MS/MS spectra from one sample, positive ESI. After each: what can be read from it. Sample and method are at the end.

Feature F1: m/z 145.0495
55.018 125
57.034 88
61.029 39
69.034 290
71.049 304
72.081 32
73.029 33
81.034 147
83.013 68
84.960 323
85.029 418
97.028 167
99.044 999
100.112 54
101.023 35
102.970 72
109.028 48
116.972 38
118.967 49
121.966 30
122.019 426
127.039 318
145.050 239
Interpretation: Ion formula probably C6H9O4+. Eluted at 3 s.
Annotated peaks: m/z 145.050 precursor | m/z 127.039 C6H7O3+ (loss of H2O) | m/z 109.028 C6H5O2+ (loss of 2 H2O) | m/z 99.044 C5H7O2+ (loss of CH2O2) | m/z 97.028 C5H5O2+ (loss of CH4O2) | m/z 85.029 C4H5O2+ (loss of C2H4O2) | m/z 83.013 C4H3O2+ (loss of C2H6O2) | m/z 81.034 C5H5O+ (loss of CH2O2 + H2O) | m/z 71.049 C4H7O+ (loss of C2H2O3) | m/z 69.034 C4H5O+ (loss of C2H4O3) | m/z 57.034 C3H5O+ (loss of C3H4O3) | m/z 55.018 C3H3O+ (loss of C3H6O3)

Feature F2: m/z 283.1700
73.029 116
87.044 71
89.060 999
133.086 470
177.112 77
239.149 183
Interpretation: Fragments with one fitting formula: 133.086 C6H13O3+, 89.060 C4H9O2+, 87.044 C4H7O2+, 73.029 C3H5O2+. Commonly read as 133.086 (polyethylene glycol unit), 89.060 (polyethylene glycol unit), though other structures fit. Eluted at 5 s.

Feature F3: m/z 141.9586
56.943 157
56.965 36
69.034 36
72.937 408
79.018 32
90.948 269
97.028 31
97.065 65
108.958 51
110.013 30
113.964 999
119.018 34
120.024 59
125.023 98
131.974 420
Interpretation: Likely inorganic or metal-containing ion. Eluted at 7 s.

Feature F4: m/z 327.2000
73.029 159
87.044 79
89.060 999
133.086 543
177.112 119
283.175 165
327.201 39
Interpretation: Likely heptaethylene glycol, OCCOCCOCCOCCOCCOCCOCCO (C14H30O8, [M+H]+). Class: Organooxygen compounds. Eluted at 7 s.
Chance of each structure for C14H30O8 [M+H]+: heptaethylene glycol, OCCOCCOCCOCCOCCOCCOCCO: 74% | none of these: 26%
Annotated peaks: m/z 327.201 precursor | m/z 283.175 C12H27O7+ (loss of C2H4O) | m/z 177.112 C8H17O4+ from *CCOCCOCCOCCO | m/z 133.086 C6H13O3+ from *CCOCCOCCO | m/z 89.060 C4H9O2+ from *CCOCCO | m/z 87.044 C4H7O2+ | m/z 73.029 C3H5O2+

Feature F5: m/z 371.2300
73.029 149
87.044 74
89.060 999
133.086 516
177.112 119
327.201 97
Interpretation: [M+H]+ of C16H34O9; probably Octaethylene glycol, OCCOCCOCCOCCOCCOCCOCCOCCO or a near isomer. Eluted at 8 s.
Chance of each structure for C16H34O9 [M+H]+: Octaethylene glycol, OCCOCCOCCOCCOCCOCCOCCOCCO: 46% | none of these: 54%
Annotated peaks: m/z 327.201 C14H31O8+ (loss of C2H4O) | m/z 177.112 C8H17O4+ | m/z 133.086 C6H13O3+ | m/z 89.060 C4H9O2+ | m/z 87.044 C4H7O2+ | m/z 73.029 C3H5O2+

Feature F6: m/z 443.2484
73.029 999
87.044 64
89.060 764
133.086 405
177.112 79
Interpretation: Ion C19H39O11+, likely [M+H]+ of C19H38O11; structure open. Eluted at 13 s.
Chance of each structure for C19H38O11 [M+H]+: O=COCCOCCOCCOCCOCCOCCOCCOCCOCCO (in silico): 17% | O=C(O)CCOCCOCCOCCOCCOCCOCCOCCOCCO: 5% | none of these: 78%
Annotated peaks: m/z 177.112 C8H17O4+ | m/z 133.086 C6H13O3+ | m/z 89.060 C4H9O2+ | m/z 87.044 C4H7O2+ | m/z 73.029 C3H5O2+

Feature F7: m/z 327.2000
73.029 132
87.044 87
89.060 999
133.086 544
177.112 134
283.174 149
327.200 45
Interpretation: Likely heptaethylene glycol, OCCOCCOCCOCCOCCOCCOCCO (C14H30O8, [M+H]+). Class: Organooxygen compounds. Eluted at 22 s.
Chance of each structure for C14H30O8 [M+H]+: heptaethylene glycol, OCCOCCOCCOCCOCCOCCOCCO: 74% | none of these: 26%
Annotated peaks: m/z 327.200 precursor | m/z 283.174 C12H27O7+ (loss of C2H4O) | m/z 177.112 C8H17O4+ from *CCOCCOCCOCCO | m/z 133.086 C6H13O3+ from *CCOCCOCCO | m/z 89.060 C4H9O2+ from *CCOCCO | m/z 87.044 C4H7O2+ | m/z 73.029 C3H5O2+

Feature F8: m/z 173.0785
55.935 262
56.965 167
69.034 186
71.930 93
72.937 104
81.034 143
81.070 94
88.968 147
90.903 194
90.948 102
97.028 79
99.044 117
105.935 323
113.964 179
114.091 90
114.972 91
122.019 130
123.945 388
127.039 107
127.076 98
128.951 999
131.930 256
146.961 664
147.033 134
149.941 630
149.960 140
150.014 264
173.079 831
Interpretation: Likely inorganic or metal-containing ion. Eluted at 25 s.

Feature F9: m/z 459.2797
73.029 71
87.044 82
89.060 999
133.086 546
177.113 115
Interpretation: Tentatively decaethylene glycol, OCCOCCOCCOCCOCCOCCOCCOCCOCCOCCO (C20H42O11, [M+H]+). Class: Organooxygen compounds. Eluted at 26 s.
Chance of each structure for C20H42O11 [M+H]+: decaethylene glycol, OCCOCCOCCOCCOCCOCCOCCOCCOCCOCCO: 67% | none of these: 33%
Annotated peaks: m/z 177.113 C8H17O4+ | m/z 133.086 C6H13O3+ | m/z 89.060 C4H9O2+ | m/z 87.044 C4H7O2+ | m/z 73.029 C3H5O2+

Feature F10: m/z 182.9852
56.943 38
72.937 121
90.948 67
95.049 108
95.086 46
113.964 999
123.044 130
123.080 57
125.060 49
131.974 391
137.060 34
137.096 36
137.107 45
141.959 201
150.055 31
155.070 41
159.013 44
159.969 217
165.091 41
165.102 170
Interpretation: Likely iron adduct ion: FeC5H7N2O2+. Eluted at 27 s.

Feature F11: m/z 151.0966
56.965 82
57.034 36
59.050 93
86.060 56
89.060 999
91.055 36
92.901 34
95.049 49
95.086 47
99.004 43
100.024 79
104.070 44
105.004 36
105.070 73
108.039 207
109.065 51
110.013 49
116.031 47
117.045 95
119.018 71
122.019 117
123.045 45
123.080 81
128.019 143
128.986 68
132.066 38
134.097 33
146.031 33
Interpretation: Ion C6H15O4+, likely [M+H]+ of C6H14O4; structure open. Eluted at 31 s.
Chance of each structure for C6H14O4 [M+H]+: Triethylene glycol, OCCOCCOCCO: 47% | none of these: 53%
Annotated peaks: m/z 89.060 C4H9O2+ (loss of C2H6O2) | m/z 59.050 C3H7O+ (loss of C3H8O3)

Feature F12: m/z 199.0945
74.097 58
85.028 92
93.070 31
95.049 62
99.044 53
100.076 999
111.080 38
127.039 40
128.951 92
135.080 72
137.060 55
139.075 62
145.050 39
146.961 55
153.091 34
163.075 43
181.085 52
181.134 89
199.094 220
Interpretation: Ion formula probably C8H16NaO4+. This ion alone may not settle the call. Some main peaks are unassigned, so the spectrum may be mixed. Eluted at 32 s.

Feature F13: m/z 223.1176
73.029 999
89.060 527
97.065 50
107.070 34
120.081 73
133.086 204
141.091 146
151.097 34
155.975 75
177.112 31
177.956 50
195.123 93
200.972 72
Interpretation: [M+H]+ of C9H18O6; a weak lead is 2-[2-[2-(2-hydroxyethoxy)ethoxy]ethoxy]ethyl formate, O=COCCOCCOCCOCCO or something close to it. Class: Carboxylic acids and derivatives. Eluted at 35 s.
Chance of each structure for C9H18O6 [M+H]+: 2-[2-[2-(2-hydroxyethoxy)ethoxy]ethoxy]ethyl formate, O=COCCOCCOCCOCCO: 43% | none of these: 57%
Annotated peaks: m/z 195.123 C8H19O5+ (loss of CO) | m/z 141.091 C8H13O2+ (loss of CH6O4) | m/z 133.086 C6H13O3+ (loss of C3H6O3) | m/z 97.065 C6H9O+ | m/z 89.060 C4H9O2+ | m/z 73.029 C3H5O2+

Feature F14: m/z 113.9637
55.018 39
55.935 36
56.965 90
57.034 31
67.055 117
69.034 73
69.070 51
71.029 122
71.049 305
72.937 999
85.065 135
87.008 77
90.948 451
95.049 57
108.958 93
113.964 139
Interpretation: Likely iron adduct ion: FeC2H4NO+. This scan alone may not settle the call. Eluted at 36 s.

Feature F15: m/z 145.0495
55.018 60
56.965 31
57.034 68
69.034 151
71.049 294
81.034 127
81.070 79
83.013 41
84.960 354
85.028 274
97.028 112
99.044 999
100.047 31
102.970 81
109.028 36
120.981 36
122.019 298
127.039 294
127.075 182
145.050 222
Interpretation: Ion formula probably C6H9O4+. Eluted at 36 s.
Annotated peaks: m/z 145.050 precursor | m/z 127.039 C6H7O3+ (loss of H2O) | m/z 99.044 C5H7O2+ (loss of CH2O2) | m/z 97.028 C5H5O2+ (loss of CH4O2) | m/z 85.028 C4H5O2+ (loss of C2H4O2) | m/z 83.013 C4H3O2+ (loss of C2H6O2) | m/z 81.034 C5H5O+ (loss of CH2O2 + H2O) | m/z 71.049 C4H7O+ (loss of C2H2O3) | m/z 69.034 C4H5O+ (loss of C2H4O3) | m/z 57.034 C3H5O+ (loss of C3H4O3) | m/z 55.018 C3H3O+ (loss of C3H6O3)

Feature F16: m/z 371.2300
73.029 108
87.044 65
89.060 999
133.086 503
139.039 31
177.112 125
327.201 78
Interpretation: [M+H]+ of C16H34O9; probably Octaethylene glycol, OCCOCCOCCOCCOCCOCCOCCOCCO or a near isomer. Eluted at 36 s.
Chance of each structure for C16H34O9 [M+H]+: Octaethylene glycol, OCCOCCOCCOCCOCCOCCOCCOCCO: 46% | none of these: 54%
Annotated peaks: m/z 327.201 C14H31O8+ (loss of C2H4O) | m/z 177.112 C8H17O4+ | m/z 133.086 C6H13O3+ | m/z 89.060 C4H9O2+ | m/z 87.044 C4H7O2+ | m/z 73.029 C3H5O2+

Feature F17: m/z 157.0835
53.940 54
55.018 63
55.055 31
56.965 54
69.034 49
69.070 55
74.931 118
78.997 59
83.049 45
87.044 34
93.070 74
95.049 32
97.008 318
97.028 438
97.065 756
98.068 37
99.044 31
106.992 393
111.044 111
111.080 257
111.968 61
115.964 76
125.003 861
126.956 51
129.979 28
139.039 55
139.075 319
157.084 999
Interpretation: Ion formula probably C6H14NaO3+. This scan alone may not settle the call. Eluted at 38 s.

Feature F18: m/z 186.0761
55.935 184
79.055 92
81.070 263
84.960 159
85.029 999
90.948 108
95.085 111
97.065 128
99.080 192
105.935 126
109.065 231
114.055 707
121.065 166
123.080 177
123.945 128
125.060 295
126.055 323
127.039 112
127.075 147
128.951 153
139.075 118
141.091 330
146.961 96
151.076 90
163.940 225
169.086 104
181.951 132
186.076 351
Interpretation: Ion formula probably C8H12NO4+. Eluted at 39 s.
Annotated peaks: m/z 186.076 precursor | m/z 127.075 C7H11O2+ (loss of CHNO2) | m/z 127.039 C6H7O3+ (loss of C2H5NO) | m/z 126.055 C6H8NO2+ (loss of C2H4O2) | m/z 125.060 C7H9O2+ (loss of CH3NO2) | m/z 114.055 C5H8NO2+ (loss of C3H4O2) | m/z 109.065 C7H9O+ (loss of CH3NO3) | m/z 99.080 C6H11O+ (loss of C2HNO3) | m/z 97.065 C6H9O+ (loss of C2H3NO3) | m/z 95.085 C7H11+ (loss of CHNO4) | m/z 85.029 C4H5O2+ | m/z 81.070 C6H9+ | m/z 79.055 C6H7+

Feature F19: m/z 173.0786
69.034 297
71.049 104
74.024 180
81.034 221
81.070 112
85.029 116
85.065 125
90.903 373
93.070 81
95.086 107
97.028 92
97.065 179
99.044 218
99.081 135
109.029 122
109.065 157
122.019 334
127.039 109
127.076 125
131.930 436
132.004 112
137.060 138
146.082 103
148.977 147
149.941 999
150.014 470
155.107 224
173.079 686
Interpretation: Ion formula probably C6H14NaO4+. Some main peaks are unassigned, so the spectrum may be mixed. Eluted at 39 s.

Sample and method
Source given for the study: environmental samples
Acquired on: Q Exactive
Preparation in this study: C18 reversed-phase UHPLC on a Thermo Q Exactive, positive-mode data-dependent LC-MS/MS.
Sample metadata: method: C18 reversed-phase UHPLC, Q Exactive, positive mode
Study: EMP 500 Metabolomics
MassIVE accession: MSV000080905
